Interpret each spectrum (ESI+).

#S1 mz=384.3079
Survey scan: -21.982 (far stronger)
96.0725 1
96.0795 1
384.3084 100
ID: The ion is C20H43NNaO4+. Another ion of the same compound would help confirm this. tR 64 s. Energy setting: 25.

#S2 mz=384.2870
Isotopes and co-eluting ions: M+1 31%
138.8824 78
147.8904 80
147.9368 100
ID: The ion is C20H43KNO3+. Another ion of the same compound would help confirm this. tR 75 s. Energy setting: 25.

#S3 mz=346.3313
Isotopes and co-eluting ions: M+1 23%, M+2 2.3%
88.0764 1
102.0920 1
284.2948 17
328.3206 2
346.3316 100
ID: The ion is C20H44NO3+. tR 73 s. Energy setting: 25.

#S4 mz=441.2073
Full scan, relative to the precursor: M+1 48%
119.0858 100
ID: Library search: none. Ranked ion formulas (unconfirmed): C24H34NaO4S+, score 0.09. By mass alone: 119.0858 C9H11+. tR 70 s. Energy setting: 25.

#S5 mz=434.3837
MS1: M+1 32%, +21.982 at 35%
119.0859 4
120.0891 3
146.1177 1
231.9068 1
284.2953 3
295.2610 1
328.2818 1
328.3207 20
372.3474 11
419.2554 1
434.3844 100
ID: The ion is C24H52NO5+. This scan alone may not settle the call. tR 73 s. Energy setting: 25.

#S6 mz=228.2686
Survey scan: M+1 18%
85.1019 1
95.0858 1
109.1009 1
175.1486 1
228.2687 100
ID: The ion is C15H34N+. tR 85 s. Energy setting: 25.

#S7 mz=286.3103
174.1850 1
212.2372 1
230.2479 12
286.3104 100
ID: The ion is C18H40NO+. tR 66 s. Energy setting: 25.

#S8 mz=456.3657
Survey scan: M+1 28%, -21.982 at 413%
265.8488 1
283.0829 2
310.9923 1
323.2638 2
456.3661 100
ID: The ion is C24H51NNaO5+. Another ion of the same compound would help confirm this. tR 74 s. Energy setting: 25.

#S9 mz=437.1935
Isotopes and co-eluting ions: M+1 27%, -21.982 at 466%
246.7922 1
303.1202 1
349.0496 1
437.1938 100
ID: Ion formula probably C24H30NaO6+. This scan alone may not settle the call. tR 83 s. Energy setting: 25.

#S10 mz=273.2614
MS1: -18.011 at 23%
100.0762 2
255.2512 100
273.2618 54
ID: Ion formula probably C16H34NO2+. The selected precursor is its M+1 isotope peak. tR 73 s. Energy setting: 25.

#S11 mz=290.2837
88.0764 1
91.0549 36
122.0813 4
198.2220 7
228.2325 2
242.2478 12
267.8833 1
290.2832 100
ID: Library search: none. No formula scored well. By mass alone: 91.0549 C7H7+. Possible markers: 91.0549 (benzyl or tropylium). The spectrum may be mixed. tR 75 s. Energy setting: 25.

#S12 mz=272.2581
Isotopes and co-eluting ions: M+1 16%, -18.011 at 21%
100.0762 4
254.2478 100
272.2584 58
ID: Ion formula probably C16H34NO2+. This scan alone may not settle the call. tR 72 s. Energy setting: 25.

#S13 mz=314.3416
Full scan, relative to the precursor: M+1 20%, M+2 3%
255.2301 1
258.2799 12 C16H36NO+ loss of C4H8
314.3418 100 C20H44NO+ (precursor)
ID: The ion is C20H44NO+. This scan alone may not settle the call. (p = 0.96). tR 87 s. Energy setting: 25.

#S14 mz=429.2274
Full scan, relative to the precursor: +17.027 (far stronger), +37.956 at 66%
119.0858 51 C9H11+
133.1013 100 C10H13+
ID: The ion is C25H33O6+. This scan alone may not settle the call. (p = 0.97). tR 66 s. Energy setting: 25.

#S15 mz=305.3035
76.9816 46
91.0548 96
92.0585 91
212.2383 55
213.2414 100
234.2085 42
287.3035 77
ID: The ion is C21H38N+. The selected precursor is its M+1 isotope peak. The spectrum may be mixed. tR 75 s. Energy setting: 25.

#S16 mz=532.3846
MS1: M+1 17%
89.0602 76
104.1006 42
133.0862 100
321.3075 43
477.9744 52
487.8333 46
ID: Ion formula probably C28H54NO8+. tR 83 s. Energy setting: 25.

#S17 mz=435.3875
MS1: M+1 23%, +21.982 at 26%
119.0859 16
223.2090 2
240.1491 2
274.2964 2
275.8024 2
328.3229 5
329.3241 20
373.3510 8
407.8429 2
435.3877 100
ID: The ion is C24H52NO5+. The selected precursor is its M+1 isotope peak. tR 74 s. Energy setting: 25.

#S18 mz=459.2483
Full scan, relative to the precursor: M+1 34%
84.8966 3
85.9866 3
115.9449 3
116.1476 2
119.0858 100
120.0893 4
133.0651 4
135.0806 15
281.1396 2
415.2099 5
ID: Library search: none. Ranked ion formulas (unconfirmed): C25H35N2O6+, score 0.14. By mass alone: 119.0858 C9H11+. tR 65 s. Energy setting: 25.

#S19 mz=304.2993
76.0775 31
91.0549 85 C7H7+
106.0867 38
212.2374 100 C14H30N+ loss of C7H8
286.3016 87
ID: Tentatively Benzododecinium, CCCCCCCCCCCC[N+](C)(C)Cc1ccccc1 or a related isomer (C21H38N, [M]+). This scan alone may not settle the call. (p = 0.59) The spectrum may be mixed. tR 75 s. Energy setting: 25.
Ranked candidates: Benzododecinium, CCCCCCCCCCCC[N+](C)(C)Cc1ccccc1 as [M]+ 0.59; N-benzyl-12-methyltridecan-1-amine, CC(C)CCCCCCCCCCCNCc1ccccc1 as [M+H]+ 0.04; not listed 0.37

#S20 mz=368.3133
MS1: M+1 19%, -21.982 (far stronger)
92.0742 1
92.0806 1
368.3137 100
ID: The ion is C20H43NNaO3+. Another ion of the same compound would help confirm this. tR 75 s. Energy setting: 25.

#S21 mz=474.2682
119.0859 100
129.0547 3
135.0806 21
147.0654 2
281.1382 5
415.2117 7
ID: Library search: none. No formula scored well. By mass alone: 135.0806 C9H11O+, 119.0859 C9H11+. The spectrum may be mixed. tR 63 s. Energy setting: 25.

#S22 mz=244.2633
76.0764 1 C3H10NO+
226.2174 1
226.2531 1 C15H32N+ loss of H2O
244.2636 100 C15H34NO+ (precursor)
ID: Ion formula probably C15H34NO+. (p = 0.84). tR 67 s. Energy setting: 25.
Ranked candidates for C15H33NO [M+H]+: laurixamine, CCCCCCCCCCCCOCCCN 0.14; 2-[dodecyl(methyl)amino]ethanol, CCCCCCCCCCCCN(C)CCO 0.11; not listed 0.75

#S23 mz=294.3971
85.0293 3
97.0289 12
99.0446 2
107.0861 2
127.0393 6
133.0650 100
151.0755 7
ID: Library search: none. No formula scored well. tR 62 s. Energy setting: 25.

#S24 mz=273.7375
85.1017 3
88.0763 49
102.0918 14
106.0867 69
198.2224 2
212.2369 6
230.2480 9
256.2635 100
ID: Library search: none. No formula scored well. tR 64 s. Energy setting: 25.

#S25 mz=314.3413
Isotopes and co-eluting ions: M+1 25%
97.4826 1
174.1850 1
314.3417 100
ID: Ion formula probably C20H44NO+. This scan alone may not settle the call. tR 79 s. Energy setting: 25.

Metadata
Organism or sample type: Homo sapiens
Mass spectrometer: Thermo Q Exactive Orbitrap
Sample metadata: extract: methanol-chloroform lipid extraction; material: renal cancer cells; method: positive ion mode; strain: RCC4; genotype: STBD1 knockdown (shSTBD1); medium: DMEM with 10% fetal bovine serum
Title: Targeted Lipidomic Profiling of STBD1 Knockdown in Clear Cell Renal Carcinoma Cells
